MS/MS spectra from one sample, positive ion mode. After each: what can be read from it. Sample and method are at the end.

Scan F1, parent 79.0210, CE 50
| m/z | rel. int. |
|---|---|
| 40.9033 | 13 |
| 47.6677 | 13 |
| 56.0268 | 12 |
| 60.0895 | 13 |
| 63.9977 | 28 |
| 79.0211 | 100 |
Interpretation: Best ion formula, uncertain: C2H7OS+. Observed at 12.1 min.

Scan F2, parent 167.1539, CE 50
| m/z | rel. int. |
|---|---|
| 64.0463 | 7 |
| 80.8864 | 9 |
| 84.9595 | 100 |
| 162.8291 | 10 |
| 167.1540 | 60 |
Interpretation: Best ion formula, uncertain: C10H19N2+. Some main peaks are unassigned, so the spectrum may be mixed. The spectrum may be mixed. Observed at 12.1 min.

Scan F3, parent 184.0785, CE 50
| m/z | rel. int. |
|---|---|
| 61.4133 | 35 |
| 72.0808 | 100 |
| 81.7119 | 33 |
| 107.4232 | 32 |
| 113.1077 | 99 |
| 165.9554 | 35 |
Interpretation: Best ion formula, uncertain: C9H14NOS+. This scan alone may not settle the call. Some main peaks are unassigned, so the spectrum may be mixed. The spectrum may be mixed. Observed at 12.1 min.

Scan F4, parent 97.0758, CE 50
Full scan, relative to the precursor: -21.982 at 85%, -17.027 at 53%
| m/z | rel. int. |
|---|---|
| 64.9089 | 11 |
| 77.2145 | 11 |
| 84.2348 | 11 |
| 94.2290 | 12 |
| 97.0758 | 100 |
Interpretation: Composition C5H9N2+; not identified further. This scan alone may not settle the call. Observed at 12.1 min.

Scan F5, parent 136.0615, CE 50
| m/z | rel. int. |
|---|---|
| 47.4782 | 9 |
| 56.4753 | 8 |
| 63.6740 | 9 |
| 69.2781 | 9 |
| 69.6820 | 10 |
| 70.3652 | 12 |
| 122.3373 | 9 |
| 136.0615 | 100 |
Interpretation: Composition C5H6N5+; not identified further. This scan alone may not settle the call. Observed at 12.1 min.

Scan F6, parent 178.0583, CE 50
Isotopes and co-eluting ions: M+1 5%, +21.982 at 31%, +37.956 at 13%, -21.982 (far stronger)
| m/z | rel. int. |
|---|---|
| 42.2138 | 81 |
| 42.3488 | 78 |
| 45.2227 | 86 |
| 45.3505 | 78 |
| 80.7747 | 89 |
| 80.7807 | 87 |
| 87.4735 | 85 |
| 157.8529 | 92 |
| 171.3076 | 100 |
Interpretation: Best ion formula, uncertain: C6H9N3NaO2+. Another ion of the same compound would help confirm this. Some main peaks are unassigned, so the spectrum may be mixed. Observed at 12.1 min.

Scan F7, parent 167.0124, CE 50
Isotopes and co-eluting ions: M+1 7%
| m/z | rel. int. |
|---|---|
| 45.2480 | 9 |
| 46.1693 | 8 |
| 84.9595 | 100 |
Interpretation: Reads as calcium adduct ion (CaC5H7N2O2+). This scan alone may not settle the call. Observed at 12.1 min.

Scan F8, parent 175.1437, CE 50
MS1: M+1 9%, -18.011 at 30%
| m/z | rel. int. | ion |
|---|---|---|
| 84.0807 | 100 | C5H10N+ (C3H9NO2 lost) |
| 130.0865 | 28 | C6H12NO2+ (C2H7N lost) |
| 130.1223 | 14 | C7H16NO+ (CH3NO lost) |
| 175.1454 | 22 | precursor |
Interpretation: C8H19N2O2+; most likely C8H18N2O2 as [M+H]+. No structure assigned. Class: Carboxylic acids and derivatives. Observed at 12.1 min.
Ranked candidates for C8H18N2O2 [M+H]+: N6,N6-Dimethyllysine, CN(C)CCCCC(N)C(=O)O 0.38; 2-amino-6-(ethylamino)hexanoic acid, CCNCCCCC(N)C(=O)O 0.05; none of these 0.57

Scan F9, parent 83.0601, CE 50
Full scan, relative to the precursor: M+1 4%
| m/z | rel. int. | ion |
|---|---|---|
| 42.0338 | 100 | C2H4N+ (C2H3N lost) |
| 60.5408 | 3 |  |
| 74.2842 | 4 |  |
| 83.0603 | 44 | precursor |
Interpretation: Composition C4H7N2+; not identified further. This scan alone may not settle the call. Observed at 12.1 min.

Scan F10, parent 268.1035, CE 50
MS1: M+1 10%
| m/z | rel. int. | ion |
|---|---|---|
| 57.7427 | 12 |  |
| 66.5707 | 12 |  |
| 78.7687 | 11 |  |
| 86.9394 | 11 |  |
| 94.5416 | 13 |  |
| 103.9227 | 12 |  |
| 136.0619 | 100 | C5H6N5+ |
Interpretation: Composition C10H14N5O4+; not identified further. Observed at 12.1 min.
Ranked candidates for C10H13N5O4 [M+H]+: 2-(hydroxymethyl)-5-(2-imino-1H-purin-9-yl)oxolane-3,4-diol, N=c1nc2c(c[nH]1)ncn2C1OC(CO)C(O)C1O 0.15; 2-(6-aminopurin-9-yl)oxane-3,4,5-triol, Nc1ncnc2c1ncn2C1OCC(O)C(O)C1O 0.04; Adenosine, Nc1ncnc2c1ncn2C1OC(CO)C(O)C1O 0.04; none of these 0.77

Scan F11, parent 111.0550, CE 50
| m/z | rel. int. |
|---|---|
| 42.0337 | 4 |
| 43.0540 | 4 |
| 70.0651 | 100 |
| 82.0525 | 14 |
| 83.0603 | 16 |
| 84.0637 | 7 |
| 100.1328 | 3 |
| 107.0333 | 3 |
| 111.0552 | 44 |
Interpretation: C5H7N2O+; most likely C5H6N2O as [M+H]+. No structure assigned. The spectrum may be mixed. Observed at 12.1 min.

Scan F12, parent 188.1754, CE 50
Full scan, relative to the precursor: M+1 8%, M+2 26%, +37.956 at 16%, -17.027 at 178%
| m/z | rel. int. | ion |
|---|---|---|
| 54.0094 | 33 |  |
| 82.0147 | 30 |  |
| 84.0808 | 100 | C5H10N+ |
| 113.1108 | 31 |  |
| 114.0914 | 49 | C6H12NO+ (C3H10N2 lost) |
| 152.9990 | 30 |  |
| 188.1758 | 34 | precursor |
Interpretation: C9H22N3O+; most likely C9H21N3O as [M+H]+. No structure assigned. Observed at 12.1 min.
Ranked candidates for C9H21N3O [M+H]+: N8-Acetylspermidine, CC(=O)NCCCCNCCCN 0.34; none of these 0.66

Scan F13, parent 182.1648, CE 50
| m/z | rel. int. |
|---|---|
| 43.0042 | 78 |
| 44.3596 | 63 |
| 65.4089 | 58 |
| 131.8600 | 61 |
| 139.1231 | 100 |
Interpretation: Best ion formula, uncertain: C10H20N3+. Some main peaks are unassigned, so the spectrum may be mixed. Observed at 12.2 min.

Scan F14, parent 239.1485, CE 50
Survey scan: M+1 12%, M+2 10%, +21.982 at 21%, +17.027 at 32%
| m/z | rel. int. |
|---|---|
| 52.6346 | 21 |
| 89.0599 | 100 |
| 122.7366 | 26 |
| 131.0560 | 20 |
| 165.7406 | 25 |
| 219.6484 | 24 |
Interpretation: Composition C10H23O6+; not identified further. This scan alone may not settle the call. Observed at 12.2 min.

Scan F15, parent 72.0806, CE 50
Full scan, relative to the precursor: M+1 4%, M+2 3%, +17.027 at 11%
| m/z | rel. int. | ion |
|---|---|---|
| 41.0792 | 5 |  |
| 44.0494 | 7 | C2H6N+ (C2H4 lost) |
| 52.0257 | 5 |  |
| 55.0542 | 27 | C4H7+ (NH3 lost) |
| 72.0808 | 100 | precursor |
Interpretation: C4H10N+; most likely C4H9N as [M+H]+. No structure assigned. Observed at 12.2 min.
Ranked candidates for C4H9N [M+H]+: Pyrrolidine, C1CCNC1 0.18; none of these 0.82

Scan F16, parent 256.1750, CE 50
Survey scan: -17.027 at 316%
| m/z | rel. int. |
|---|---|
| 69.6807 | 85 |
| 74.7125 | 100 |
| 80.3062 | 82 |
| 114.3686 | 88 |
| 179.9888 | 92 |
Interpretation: Composition C10H26NO6+; not identified further. Another ion of the same compound would help confirm this. Some main peaks are unassigned, so the spectrum may be mixed. Observed at 12.2 min.

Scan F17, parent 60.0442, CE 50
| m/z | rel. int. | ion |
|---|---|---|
| 42.0337 | 2 | C2H4N+ (H2O lost) |
| 43.0178 | 39 | C2H3O+ (NH3 lost) |
| 60.0443 | 100 | precursor |
Interpretation: Composition C2H6NO+; not identified further. Class: Carboximidic acids and derivatives. Observed at 12.2 min.

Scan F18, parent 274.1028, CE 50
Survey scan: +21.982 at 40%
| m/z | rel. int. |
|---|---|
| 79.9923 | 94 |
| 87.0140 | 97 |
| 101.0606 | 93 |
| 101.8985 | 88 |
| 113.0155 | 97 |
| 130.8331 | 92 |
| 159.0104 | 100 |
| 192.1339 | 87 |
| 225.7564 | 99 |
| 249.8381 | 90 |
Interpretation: Composition C10H16N3O6+; not identified further. This scan alone may not settle the call. Some main peaks are unassigned, so the spectrum may be mixed. Observed at 12.2 min.

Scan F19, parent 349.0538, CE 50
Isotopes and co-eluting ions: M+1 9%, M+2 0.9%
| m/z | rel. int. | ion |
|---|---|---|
| 97.0285 | 11 | C5H5O2+ |
| 137.0457 | 100 | C5H5N4O+ |
Interpretation: Likely Inosine-5'-monophosphate, O=c1nc[nH]c2c1ncn2C1OC(COP(=O)(O)O)C(O)C1O or a close isomer (C10H13N4O8P, [M+H]+). Observed at 12.2 min.
Ranked candidates for C10H13N4O8P [M+H]+: Inosine-5'-monophosphate, O=c1nc[nH]c2c1ncn2C1OC(COP(=O)(O)O)C(O)C1O 0.15; Inosine 2'-phosphate, O=c1nc[nH]c2c1ncn2C1OC(CO)C(O)C1OP(=O)(O)O 0.03; none of these 0.82

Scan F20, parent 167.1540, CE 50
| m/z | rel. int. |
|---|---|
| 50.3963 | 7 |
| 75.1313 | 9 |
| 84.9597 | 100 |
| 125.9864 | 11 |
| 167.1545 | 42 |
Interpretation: Likely inorganic or metal-containing ion. This scan alone may not settle the call. The spectrum may be mixed. Observed at 12.2 min.

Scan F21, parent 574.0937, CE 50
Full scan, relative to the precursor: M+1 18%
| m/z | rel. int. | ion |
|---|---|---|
| 78.9007 | 7 |  |
| 97.0287 | 21 | C5H5O2+ |
| 136.0616 | 100 | C5H6N5+ |
| 480.5533 | 6 |  |
| 553.4427 | 7 |  |
Interpretation: C16H26N5O14P2+; most likely C16H25N5O14P2 as [M+H]+. No structure assigned. Observed at 12.2 min.
Ranked candidates for C16H25N5O14P2 [M+H]+: CC1OC(OP(=O)(O)OP(=O)(O)OCC2OC(n3cnc4c(N)ncnc43)C(O)C2O)C(O)C(O)C1O 0.37; Nc1ncnc2c1ncn2C1OC(COP(=O)(O)OP(=O)(O)C2OC(CO)C(O)C(O)C2O)C(O)C1O 0.08; CC(OP(=O)(OCC1OC(n2cnc3c(N)ncnc32)C(O)C1O)OP(=O)(O)O)C(O)C(O)C(O)C=O 0.05; none of these 0.50

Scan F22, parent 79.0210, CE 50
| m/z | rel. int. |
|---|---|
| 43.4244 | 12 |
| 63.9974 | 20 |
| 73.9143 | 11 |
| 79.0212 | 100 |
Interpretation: Composition C2H7OS+; not identified further. This scan alone may not settle the call. Observed at 12.2 min.

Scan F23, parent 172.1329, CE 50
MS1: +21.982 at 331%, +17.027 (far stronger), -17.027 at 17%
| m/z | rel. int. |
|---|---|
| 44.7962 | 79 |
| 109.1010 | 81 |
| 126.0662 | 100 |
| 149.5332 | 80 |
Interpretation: Composition C9H18NO2+; not identified further. This scan alone may not settle the call. Observed at 12.2 min.

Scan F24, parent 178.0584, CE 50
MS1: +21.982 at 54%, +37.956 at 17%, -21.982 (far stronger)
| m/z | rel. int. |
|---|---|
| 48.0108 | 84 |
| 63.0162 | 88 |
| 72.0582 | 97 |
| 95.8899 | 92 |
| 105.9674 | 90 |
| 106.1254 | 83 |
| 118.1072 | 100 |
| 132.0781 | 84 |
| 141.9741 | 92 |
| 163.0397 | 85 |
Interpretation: Best ion formula, uncertain: C6H9N3NaO2+. Another ion of the same compound would help confirm this. Some main peaks are unassigned, so the spectrum may be mixed. Observed at 12.2 min.

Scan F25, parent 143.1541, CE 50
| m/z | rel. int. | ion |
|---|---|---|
| 46.0807 | 17 |  |
| 50.7234 | 18 |  |
| 65.5584 | 19 |  |
| 72.0809 | 50 | C4H10N+ (C4H9N lost) |
| 84.0810 | 34 | C5H10N+ (C3H9N lost) |
| 94.2858 | 18 |  |
| 100.1119 | 100 | C6H14N+ (C2H5N lost) |
| 118.5280 | 19 |  |
| 119.7076 | 18 |  |
Interpretation: Composition C8H19N2+; not identified further. Observed at 12.2 min.

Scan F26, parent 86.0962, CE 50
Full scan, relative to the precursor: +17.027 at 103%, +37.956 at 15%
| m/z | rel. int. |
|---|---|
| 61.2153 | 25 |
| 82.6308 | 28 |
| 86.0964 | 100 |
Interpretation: Composition C5H12N+; not identified further. This scan alone may not settle the call. Observed at 12.2 min.

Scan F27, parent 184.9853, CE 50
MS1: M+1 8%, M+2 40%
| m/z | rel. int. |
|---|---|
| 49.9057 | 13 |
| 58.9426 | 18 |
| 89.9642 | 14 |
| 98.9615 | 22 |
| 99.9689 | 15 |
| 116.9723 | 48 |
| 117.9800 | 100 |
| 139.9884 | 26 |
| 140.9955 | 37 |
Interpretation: Likely inorganic or metal-containing ion. Observed at 12.2 min.

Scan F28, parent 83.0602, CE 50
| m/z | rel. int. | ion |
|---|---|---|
| 42.0337 | 100 | C2H4N+ (C2H3N lost) |
| 49.6243 | 4 |  |
| 59.2673 | 4 |  |
| 66.8578 | 3 |  |
| 74.7092 | 3 |  |
| 83.0603 | 33 | precursor |
Interpretation: Composition C4H7N2+; not identified further. This scan alone may not settle the call. Observed at 12.2 min.

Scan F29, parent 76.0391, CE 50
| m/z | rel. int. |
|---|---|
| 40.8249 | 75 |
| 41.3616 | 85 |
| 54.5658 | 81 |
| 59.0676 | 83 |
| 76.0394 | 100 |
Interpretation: Best ion formula, uncertain: C2H6NO2+. This scan alone may not settle the call. Some main peaks are unassigned, so the spectrum may be mixed. Observed at 12.2 min.

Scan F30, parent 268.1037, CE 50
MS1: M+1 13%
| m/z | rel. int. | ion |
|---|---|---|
| 53.8487 | 13 |  |
| 62.3140 | 15 |  |
| 65.1796 | 13 |  |
| 136.0615 | 100 | C5H6N5+ |
| 162.5923 | 15 |  |
Interpretation: [M+H]+ of C10H13N5O4; a weak lead is Adenosine, Nc1ncnc2c1ncn2C1OC(CO)C(O)C1O or something close to it. This scan alone may not settle the call. Observed at 12.2 min.
Ranked candidates for C10H13N5O4 [M+H]+: Adenosine, Nc1ncnc2c1ncn2C1OC(CO)C(O)C1O 0.47; 2-(hydroxymethyl)-5-(2-imino-1H-purin-9-yl)oxolane-3,4-diol, N=c1nc2c(c[nH]1)ncn2C1OC(CO)C(O)C1O 0.05; 2-(6-aminopurin-9-yl)oxane-3,4,5-triol, Nc1ncnc2c1ncn2C1OCC(O)C(O)C1O 0.03; none of these 0.45

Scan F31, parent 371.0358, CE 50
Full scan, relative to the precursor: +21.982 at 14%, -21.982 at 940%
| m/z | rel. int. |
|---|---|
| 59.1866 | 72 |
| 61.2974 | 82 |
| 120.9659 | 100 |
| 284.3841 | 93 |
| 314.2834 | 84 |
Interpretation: Composition C10H13N4NaO8P+; not identified further. This scan alone may not settle the call. Some main peaks are unassigned, so the spectrum may be mixed. Observed at 12.2 min.

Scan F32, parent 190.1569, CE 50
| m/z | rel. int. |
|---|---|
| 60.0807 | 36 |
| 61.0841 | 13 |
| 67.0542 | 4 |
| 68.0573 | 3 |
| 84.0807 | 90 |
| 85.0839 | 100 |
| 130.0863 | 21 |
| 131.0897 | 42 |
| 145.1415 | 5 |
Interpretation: Small ions: 130.0863 C6H12NO2+, 84.0807 C5H10N+, 60.0807 C3H10N+. The spectrum may be mixed. Observed at 12.2 min.

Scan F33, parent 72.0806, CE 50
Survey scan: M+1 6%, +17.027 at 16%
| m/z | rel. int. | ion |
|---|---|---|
| 44.0495 | 9 | C2H6N+ (C2H4 lost) |
| 55.0542 | 26 | C4H7+ (NH3 lost) |
| 56.6167 | 5 |  |
| 66.9899 | 6 |  |
| 72.0808 | 100 | precursor |
Interpretation: C4H10N+; most likely C4H9N as [M+H]+. No structure assigned. Observed at 12.3 min.
Ranked candidates for C4H9N [M+H]+: Pyrrolidine, C1CCNC1 0.18; N-methylprop-1-en-2-amine, C=C(C)NC 0.04; but-1-en-2-amine, C=C(N)CC 0.04; none of these 0.74

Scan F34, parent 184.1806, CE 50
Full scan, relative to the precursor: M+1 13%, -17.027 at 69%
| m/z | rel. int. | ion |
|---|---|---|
| 55.7535 | 39 |  |
| 72.0808 | 100 | C4H10N+ |
| 72.4031 | 39 |  |
| 113.1075 | 52 | C6H13N2+ (C4H9N lost) |
Interpretation: Composition C10H22N3+; not identified further. Observed at 12.3 min.

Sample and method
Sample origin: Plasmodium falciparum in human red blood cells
Mass spectrometer: Thermo Orbitrap Exploris 240
Time: 12 h
Dose: 41 µM
Health: infected
Strain: PfD7-GFP
Material: red blood cells
Sample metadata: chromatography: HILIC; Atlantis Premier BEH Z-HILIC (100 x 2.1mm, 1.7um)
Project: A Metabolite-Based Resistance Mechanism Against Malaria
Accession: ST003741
